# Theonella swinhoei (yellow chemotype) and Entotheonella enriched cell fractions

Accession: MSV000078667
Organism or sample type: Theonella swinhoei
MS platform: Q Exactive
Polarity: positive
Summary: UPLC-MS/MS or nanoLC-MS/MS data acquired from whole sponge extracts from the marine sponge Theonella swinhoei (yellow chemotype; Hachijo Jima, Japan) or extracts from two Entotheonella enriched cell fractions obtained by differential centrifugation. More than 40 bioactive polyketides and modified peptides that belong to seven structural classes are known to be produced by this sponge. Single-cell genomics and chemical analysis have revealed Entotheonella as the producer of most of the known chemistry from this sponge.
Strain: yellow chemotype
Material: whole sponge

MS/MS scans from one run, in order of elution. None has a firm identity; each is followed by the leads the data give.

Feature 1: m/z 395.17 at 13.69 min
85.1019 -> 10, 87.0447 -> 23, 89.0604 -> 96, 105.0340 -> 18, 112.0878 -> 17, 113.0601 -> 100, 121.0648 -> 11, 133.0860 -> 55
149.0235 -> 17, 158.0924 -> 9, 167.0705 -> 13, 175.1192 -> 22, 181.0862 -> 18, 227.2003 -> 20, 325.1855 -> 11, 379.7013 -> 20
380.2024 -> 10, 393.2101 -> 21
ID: Small ions: 113.0601 C6H9O2+, 112.0878 C5H10N3+, 89.0604 C4H9O2+, 87.0447 C4H7O2+, 85.1019 C6H13+.

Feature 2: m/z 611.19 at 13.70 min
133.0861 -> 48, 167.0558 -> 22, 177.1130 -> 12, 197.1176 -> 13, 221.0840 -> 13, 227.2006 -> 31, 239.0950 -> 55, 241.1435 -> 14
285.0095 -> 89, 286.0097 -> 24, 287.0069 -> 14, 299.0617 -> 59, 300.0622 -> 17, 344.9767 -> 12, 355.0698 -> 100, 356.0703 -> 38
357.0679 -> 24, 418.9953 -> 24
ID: Likely siloxane background ion. Estimated probability 0.95.

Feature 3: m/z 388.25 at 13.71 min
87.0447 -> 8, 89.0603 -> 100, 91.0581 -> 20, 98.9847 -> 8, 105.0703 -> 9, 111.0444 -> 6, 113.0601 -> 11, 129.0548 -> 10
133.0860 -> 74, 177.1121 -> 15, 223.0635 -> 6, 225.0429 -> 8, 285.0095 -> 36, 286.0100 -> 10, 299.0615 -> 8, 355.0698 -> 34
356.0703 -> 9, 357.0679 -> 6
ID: Reads as magnesium adduct ion (MgC14H37N4O5Na+). Estimated probability 0.85.

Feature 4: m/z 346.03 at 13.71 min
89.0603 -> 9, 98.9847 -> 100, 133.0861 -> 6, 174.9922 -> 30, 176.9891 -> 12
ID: Small ions: 89.0603 C4H9O2+.

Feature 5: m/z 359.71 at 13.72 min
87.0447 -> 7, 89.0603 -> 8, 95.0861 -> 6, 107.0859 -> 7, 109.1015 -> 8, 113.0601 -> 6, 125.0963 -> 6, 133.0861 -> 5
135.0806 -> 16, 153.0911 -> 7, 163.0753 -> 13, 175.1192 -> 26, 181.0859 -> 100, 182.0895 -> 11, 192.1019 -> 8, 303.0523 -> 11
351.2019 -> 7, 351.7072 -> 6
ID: Small ions: 125.0963 C8H13O+, 113.0601 C6H9O2+, 109.1015 C8H13+, 107.0859 C8H11+, 95.0861 C7H11+, 89.0603 C4H9O2+, 87.0447 C4H7O2+.

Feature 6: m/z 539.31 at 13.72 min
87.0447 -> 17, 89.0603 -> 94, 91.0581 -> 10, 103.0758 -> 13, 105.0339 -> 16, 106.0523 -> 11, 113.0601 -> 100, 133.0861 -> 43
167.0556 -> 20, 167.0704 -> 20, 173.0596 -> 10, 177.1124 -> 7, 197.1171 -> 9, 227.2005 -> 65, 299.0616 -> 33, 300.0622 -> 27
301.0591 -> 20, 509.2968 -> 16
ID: Small ions: 113.0601 C6H9O2+, 103.0758 C5H11O2+, 89.0603 C4H9O2+, 87.0447 C4H7O2+.

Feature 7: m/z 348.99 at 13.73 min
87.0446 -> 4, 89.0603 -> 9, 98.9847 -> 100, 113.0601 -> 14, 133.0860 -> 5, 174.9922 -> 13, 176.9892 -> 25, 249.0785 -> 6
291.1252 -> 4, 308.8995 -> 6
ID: Small ions: 113.0601 C6H9O2+, 89.0603 C4H9O2+.

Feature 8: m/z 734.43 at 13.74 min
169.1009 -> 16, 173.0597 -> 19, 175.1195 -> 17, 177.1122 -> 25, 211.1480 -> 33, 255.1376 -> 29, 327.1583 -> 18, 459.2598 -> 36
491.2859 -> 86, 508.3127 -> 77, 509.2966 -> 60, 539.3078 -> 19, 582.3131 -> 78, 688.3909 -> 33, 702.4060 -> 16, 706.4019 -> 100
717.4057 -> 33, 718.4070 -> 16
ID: No annotation.
